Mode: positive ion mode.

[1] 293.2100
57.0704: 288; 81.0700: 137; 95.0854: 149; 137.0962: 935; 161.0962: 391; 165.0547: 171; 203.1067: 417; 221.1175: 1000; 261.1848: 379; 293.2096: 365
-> Neutral losses: CH4O to 261.1848. Ion formula probably C16H30NaO3+. Another ion of the same compound would help confirm this. Eluted at 4.4 min.

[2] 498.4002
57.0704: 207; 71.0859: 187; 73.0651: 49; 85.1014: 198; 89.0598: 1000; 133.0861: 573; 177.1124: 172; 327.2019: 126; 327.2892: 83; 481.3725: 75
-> Peaks explained: 177.1124 C8H17O4+, 133.0861 C6H13O3+, 89.0598 C4H9O2+, 85.1014 C6H13+, 71.0859 C5H11+, 57.0704 C4H9+. Tentatively CCCCCCCCCCCOCCOCCOCCOCCOCCOCCOCCO or a related isomer (C25H52O8, [M+NH4]+). Class: Organooxygen compounds. Eluted at 4.6 min.
Structure candidates for C25H52O8 [M+NH4]+, most likely first: CCCCCCCCCCCOCCOCCOCCOCCOCCOCCOCCO: 54%; other: 46%

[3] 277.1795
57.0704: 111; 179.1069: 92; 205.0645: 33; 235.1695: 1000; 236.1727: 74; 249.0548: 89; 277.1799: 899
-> Neutral losses: C2H2O to 235.1695. Main product ions: 235.1695 C15H23O2+, 57.0704 C4H9+. Ion C17H25O3+, likely [M+H]+ of C17H24O3; structure open. Eluted at 4.5 min.
Structure candidates for C17H24O3 [M+H]+, most likely first: (2,6-ditert-butyl-4-formylphenyl) acetate, CC(=O)Oc1c(C(C)(C)C)cc(C=O)cc1C(C)(C)C: 37%; (3,6-ditert-butyl-2-formylphenyl) acetate, CC(=O)Oc1c(C(C)(C)C)ccc(C(C)(C)C)c1C=O: 5%; (2,4-ditert-butyl-6-formylphenyl) acetate, CC(=O)Oc1c(C=O)cc(C(C)(C)C)cc1C(C)(C)C: 4%; other: 54%

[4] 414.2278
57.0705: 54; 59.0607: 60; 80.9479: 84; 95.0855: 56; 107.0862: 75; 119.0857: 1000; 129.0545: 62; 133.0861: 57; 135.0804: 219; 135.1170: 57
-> Assigned ions: 135.0804 C9H11O+, 119.0857 C9H11+. Ion formula probably C24H32NO5+. Eluted at 4.6 min.

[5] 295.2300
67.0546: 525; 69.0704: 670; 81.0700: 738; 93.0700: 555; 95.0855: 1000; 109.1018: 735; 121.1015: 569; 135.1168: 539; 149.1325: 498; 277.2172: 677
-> Fragments with one fitting formula: 95.0855 C7H11+, 93.0700 C7H9+, 81.0700 C6H9+, 69.0704 C5H9+, 67.0546 C5H7+. Eluted at 4.6 min.

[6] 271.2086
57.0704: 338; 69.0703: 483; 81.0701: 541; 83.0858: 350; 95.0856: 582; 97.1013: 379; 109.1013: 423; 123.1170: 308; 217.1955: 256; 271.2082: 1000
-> Ion C16H31OS+, likely [M+H]+ of C16H30OS; structure open. This scan alone may not settle the call. Eluted at 4.5 min.

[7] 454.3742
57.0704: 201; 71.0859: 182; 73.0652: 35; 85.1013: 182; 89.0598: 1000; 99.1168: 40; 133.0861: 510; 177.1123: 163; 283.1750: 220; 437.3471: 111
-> Neutral losses: NH3 to 437.3471. Peaks explained: 283.1750 C12H27O7+, 133.0861 C6H13O3+, 89.0598 C4H9O2+, 57.0704 C4H9+. Tentatively CCCCCCCCCCCOCCOCCOCCOCCOCCOCCO or a related isomer (C23H48O7, [M+NH4]+). Class: Organooxygen compounds. Eluted at 4.7 min.
Structure candidates for C23H48O7 [M+NH4]+, most likely first: CCCCCCCCCCCOCCOCCOCCOCCOCCOCCO: 67%; other: 33%

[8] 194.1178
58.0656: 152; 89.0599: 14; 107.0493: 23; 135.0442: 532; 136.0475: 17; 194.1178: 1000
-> Neutral losses: C3H9N to 135.0442. Ion C11H16NO2+, likely [M]+ of C11H16NO2; structure open. Eluted at 4.5 min.
Structure candidates for C11H16NO2 [M]+, most likely first: (4-carboxyphenyl)methyl-trimethylazanium, C[N+](C)(C)Cc1ccc(C(=O)O)cc1: 57%; (3-carboxyphenyl)methyl-trimethylazanium, C[N+](C)(C)Cc1cccc(C(=O)O)c1: 6%; other: 37%

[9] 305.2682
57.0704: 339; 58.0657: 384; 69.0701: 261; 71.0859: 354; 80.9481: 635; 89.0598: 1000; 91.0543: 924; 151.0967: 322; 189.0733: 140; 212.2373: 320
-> Fragment formulas: 91.0543 C7H7+, 71.0859 C5H11+, 57.0704 C4H9+. Tentatively 2-[2-(2-undecoxyethoxy)ethoxy]ethanol, CCCCCCCCCCCOCCOCCOCCO or a related isomer (C17H36O4, [M+H]+). Class: Organooxygen compounds. Eluted at 4.7 min.
Structure candidates for C17H36O4 [M+H]+, most likely first: 2-[2-(2-undecoxyethoxy)ethoxy]ethanol, CCCCCCCCCCCOCCOCCOCCO: 60%; other: 40%

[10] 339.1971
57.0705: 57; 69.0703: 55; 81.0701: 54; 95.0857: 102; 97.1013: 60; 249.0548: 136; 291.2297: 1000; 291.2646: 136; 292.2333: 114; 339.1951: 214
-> Ion formula probably C22H27O3+. This scan alone may not settle the call. Much of the strong signal is not assigned to this ion. Eluted at 4.5 min.

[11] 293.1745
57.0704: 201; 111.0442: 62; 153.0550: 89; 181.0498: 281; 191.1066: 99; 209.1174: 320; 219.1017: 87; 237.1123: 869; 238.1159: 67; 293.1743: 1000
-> Neutral losses: C4H8 to 237.1123. Main product ions: 237.1123 C13H17O4+, 209.1174 C12H17O3+, 181.0498 C9H9O4+, 57.0704 C4H9+. Ion C17H25O4+, likely [M+H]+ of C17H24O4; structure open. Eluted at 4.5 min.

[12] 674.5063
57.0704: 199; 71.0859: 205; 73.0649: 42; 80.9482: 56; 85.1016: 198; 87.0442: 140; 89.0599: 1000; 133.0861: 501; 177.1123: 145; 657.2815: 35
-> Assigned ions: 133.0861 C6H13O3+, 89.0599 C4H9O2+, 71.0859 C5H11+. Tentatively CCCCCCCCCCCOCCOCCOCCOCCOCCOCCOCCOCCOCCOCCOCCO or a related isomer (C33H68O12, [M+NH4]+). Class: Organooxygen compounds. Eluted at 4.6 min.
Structure candidates for C33H68O12 [M+NH4]+, most likely first: CCCCCCCCCCCOCCOCCOCCOCCOCCOCCOCCOCCOCCOCCOCCO: 65%; other: 35%

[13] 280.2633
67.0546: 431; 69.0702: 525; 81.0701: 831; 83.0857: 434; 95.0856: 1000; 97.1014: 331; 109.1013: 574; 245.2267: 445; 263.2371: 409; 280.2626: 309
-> Neutral losses: NH3 to 263.2371, H2O + NH3 to 245.2267. Fragments: 109.1013 C8H13+, 95.0856 C7H11+, 81.0701 C6H9+, 69.0702 C5H9+. A weak lead: FA 18:2 amide, C18H33NO, [M+H]+. Eluted at 4.6 min.

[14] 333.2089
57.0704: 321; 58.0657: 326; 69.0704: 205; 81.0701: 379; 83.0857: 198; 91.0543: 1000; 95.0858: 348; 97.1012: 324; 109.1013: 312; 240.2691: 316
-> Fragments with one fitting formula: 97.1012 C7H13+, 95.0858 C7H11+, 91.0543 C7H7+, 81.0701 C6H9+, 58.0657 C3H8N+. Eluted at 4.4 min.

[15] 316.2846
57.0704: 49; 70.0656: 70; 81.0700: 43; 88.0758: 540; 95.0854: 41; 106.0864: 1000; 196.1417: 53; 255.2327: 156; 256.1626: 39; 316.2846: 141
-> Main product ions: 255.2327 C16H31O2+, 106.0864 C4H12NO2+, 88.0758 C4H10NO+, 70.0656 C4H8N+. Likely N,N-bis(2-hydroxyethyl)tetradecanamide, CCCCCCCCCCCCCC(=O)N(CCO)CCO or a close isomer (C18H37NO3, [M+H]+). Class: Fatty Acyls. Eluted at 4.4 min.
Structure candidates for C18H37NO3 [M+H]+, most likely first: N,N-bis(2-hydroxyethyl)tetradecanamide, CCCCCCCCCCCCCC(=O)N(CCO)CCO: 72%; other: 28%

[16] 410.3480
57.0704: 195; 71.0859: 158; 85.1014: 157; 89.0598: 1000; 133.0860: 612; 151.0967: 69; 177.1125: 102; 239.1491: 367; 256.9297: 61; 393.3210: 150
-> Neutral losses: NH3 to 393.3210. Main product ions: 239.1491 C10H23O6+, 71.0859 C5H11+, 57.0704 C4H9+. Tentatively 2-[2-[2-[2-(2-undecoxyethoxy)ethoxy]ethoxy]ethoxy]ethanol, CCCCCCCCCCCOCCOCCOCCOCCOCCO or a related isomer (C21H44O6, [M+NH4]+). Class: Organooxygen compounds. Eluted at 4.7 min.
Structure candidates for C21H44O6 [M+NH4]+, most likely first: 2-[2-[2-[2-(2-undecoxyethoxy)ethoxy]ethoxy]ethoxy]ethanol, CCCCCCCCCCCOCCOCCOCCOCCOCCO: 65%; CC(C)CCCCCCCCOCCOCCOCCOCCOCCO: 5%; other: 30%

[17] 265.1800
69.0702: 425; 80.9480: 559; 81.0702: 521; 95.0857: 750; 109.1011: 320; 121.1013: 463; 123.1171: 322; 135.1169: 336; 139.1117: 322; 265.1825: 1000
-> Fragments with one fitting formula: 135.1169 C10H15+, 121.1013 C9H13+, 95.0857 C7H11+, 81.0702 C6H9+, 69.0702 C5H9+. Eluted at 4.5 min.

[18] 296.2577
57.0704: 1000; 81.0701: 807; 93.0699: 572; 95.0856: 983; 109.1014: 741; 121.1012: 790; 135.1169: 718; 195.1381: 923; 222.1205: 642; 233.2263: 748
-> Fragment formulas: 233.2263 C17H29+, 195.1381 C12H19O2+, 121.1012 C9H13+, 95.0856 C7H11+, 81.0701 C6H9+, 57.0704 C4H9+. Ion C18H34NO2+, likely [M+NH4]+ of C18H30O2; structure open. Eluted at 4.4 min.

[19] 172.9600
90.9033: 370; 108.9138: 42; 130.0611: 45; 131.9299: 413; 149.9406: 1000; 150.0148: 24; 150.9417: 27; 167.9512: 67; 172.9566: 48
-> Likely inorganic or metal-containing ion. Eluted at 4.6 min.

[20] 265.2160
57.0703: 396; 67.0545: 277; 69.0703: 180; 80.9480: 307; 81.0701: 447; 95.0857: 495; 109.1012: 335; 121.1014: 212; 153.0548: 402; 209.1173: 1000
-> Peaks explained: 95.0857 C7H11+, 81.0701 C6H9+, 57.0703 C4H9+. The ion is C17H29O2+. Eluted at 4.4 min.

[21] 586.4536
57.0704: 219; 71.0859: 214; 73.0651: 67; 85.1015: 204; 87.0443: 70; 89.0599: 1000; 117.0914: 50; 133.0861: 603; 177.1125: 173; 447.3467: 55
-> Fragment formulas: 133.0861 C6H13O3+, 89.0599 C4H9O2+. Tentatively CCCCCCCCCCCOCCOCCOCCOCCOCCOCCOCCOCCOCCO or a related isomer (C29H60O10, [M+NH4]+). Class: Organooxygen compounds. Eluted at 4.6 min.
Structure candidates for C29H60O10 [M+NH4]+, most likely first: CCCCCCCCCCCOCCOCCOCCOCCOCCOCCOCCOCCOCCO: 62%; other: 38%

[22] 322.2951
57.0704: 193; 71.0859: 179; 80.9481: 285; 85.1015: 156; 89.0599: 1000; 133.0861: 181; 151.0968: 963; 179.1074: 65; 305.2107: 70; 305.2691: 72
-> Likely 2-[2-(2-undecoxyethoxy)ethoxy]ethanol, CCCCCCCCCCCOCCOCCOCCO or a close isomer (C17H36O4, [M+NH4]+). Class: Organooxygen compounds. Eluted at 4.7 min.
Structure candidates for C17H36O4 [M+NH4]+, most likely first: 2-[2-(2-undecoxyethoxy)ethoxy]ethanol, CCCCCCCCCCCOCCOCCOCCO: 71%; other: 29%

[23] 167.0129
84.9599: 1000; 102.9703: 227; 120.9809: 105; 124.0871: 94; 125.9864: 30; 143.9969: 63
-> Likely calcium adduct ion: CaC5H7N2O2+. Eluted at 4.4 min.

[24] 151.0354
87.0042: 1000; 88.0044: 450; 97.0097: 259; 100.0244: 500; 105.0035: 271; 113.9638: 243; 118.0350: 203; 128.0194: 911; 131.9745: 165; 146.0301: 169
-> Likely magnesium adduct ion: MgC5H7N2O2+. Eluted at 4.6 min.

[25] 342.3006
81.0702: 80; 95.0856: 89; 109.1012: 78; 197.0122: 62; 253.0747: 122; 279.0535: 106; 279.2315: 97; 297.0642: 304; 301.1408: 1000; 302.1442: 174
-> The ion is C20H40NO3+. This scan alone may not settle the call. Much of the strong signal is not assigned to this ion. Eluted at 4.7 min.

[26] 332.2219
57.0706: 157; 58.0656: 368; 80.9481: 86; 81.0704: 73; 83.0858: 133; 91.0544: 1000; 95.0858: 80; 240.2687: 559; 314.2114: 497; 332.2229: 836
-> Neutral losses: H2O to 314.2114. Fragment formulas: 314.2114 C20H28NO2+, 91.0544 C7H7+. Ion formula probably C20H30NO3+. Eluted at 4.5 min.

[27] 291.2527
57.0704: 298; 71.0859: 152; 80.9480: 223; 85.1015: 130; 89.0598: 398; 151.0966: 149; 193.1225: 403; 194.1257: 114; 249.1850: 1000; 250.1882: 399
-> Fragments: 151.0966 C6H15O4+, 85.1015 C6H13+, 71.0859 C5H11+, 57.0704 C4H9+. The ion is C16H35O4+. Much of the strong signal is not assigned to this ion. Eluted at 4.4 min.

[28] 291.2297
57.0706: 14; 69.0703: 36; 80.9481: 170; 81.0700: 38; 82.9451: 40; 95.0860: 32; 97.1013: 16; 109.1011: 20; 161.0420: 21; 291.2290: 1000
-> Fragments with one fitting formula: 109.1011 C8H13+, 97.1013 C7H13+, 95.0860 C7H11+, 81.0700 C6H9+, 69.0703 C5H9+. Eluted at 4.6 min.

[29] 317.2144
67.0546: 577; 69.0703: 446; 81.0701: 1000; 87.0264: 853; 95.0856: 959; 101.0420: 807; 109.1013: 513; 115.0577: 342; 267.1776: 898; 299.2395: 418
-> Ranked ion formulas (unconfirmed): C17H33O3S+ 0.78. If C17H33O3S+: fragments: 267.1776 C16H27OS+, 95.0856 C7H11+, 81.0701 C6H9+. Eluted at 4.5 min.

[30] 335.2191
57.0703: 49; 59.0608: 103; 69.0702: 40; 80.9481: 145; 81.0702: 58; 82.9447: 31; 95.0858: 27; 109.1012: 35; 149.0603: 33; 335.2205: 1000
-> The ion is C18H32NaO4+. This scan alone may not settle the call. Eluted at 4.5 min.

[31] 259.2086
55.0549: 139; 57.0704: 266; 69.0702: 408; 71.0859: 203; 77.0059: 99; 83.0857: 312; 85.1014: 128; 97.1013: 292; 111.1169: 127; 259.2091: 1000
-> Peaks explained: 97.1013 C7H13+, 83.0857 C6H11+, 69.0702 C5H9+. Ion formula probably C15H31OS+. Eluted at 4.4 min.
Structure candidates for C15H30OS [M+H]+, most likely first: 1-sulfinylpentadecane, CCCCCCCCCCCCCCC=S=O: 10%; other: 90%

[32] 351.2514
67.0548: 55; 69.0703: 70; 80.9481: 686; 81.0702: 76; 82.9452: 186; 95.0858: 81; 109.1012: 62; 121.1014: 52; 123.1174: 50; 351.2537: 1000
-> Ion formula probably C21H35O4+. This scan alone may not settle the call. Eluted at 4.6 min.

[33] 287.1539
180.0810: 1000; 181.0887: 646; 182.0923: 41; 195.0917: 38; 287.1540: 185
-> Ion C20H19N2+, likely [M+H]+ of C20H18N2; structure open. Eluted at 4.7 min.

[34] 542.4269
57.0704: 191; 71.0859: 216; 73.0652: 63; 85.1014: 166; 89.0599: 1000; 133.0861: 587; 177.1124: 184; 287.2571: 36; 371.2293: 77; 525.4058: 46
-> Assigned ions: 133.0861 C6H13O3+, 89.0599 C4H9O2+. Tentatively CCCCCCCCCCCOCCOCCOCCOCCOCCOCCOCCOCCO or a related isomer (C27H56O9, [M+NH4]+). Class: Organooxygen compounds. Eluted at 4.6 min.
Structure candidates for C27H56O9 [M+NH4]+, most likely first: CCCCCCCCCCCOCCOCCOCCOCCOCCOCCOCCOCCO: 61%; other: 39%

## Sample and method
Source given for the study: environmental samples
Instrument: Q Exactive
Preparation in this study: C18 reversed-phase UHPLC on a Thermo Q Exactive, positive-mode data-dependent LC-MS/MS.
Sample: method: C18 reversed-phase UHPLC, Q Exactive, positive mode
Title: EMP 500 Metabolomics
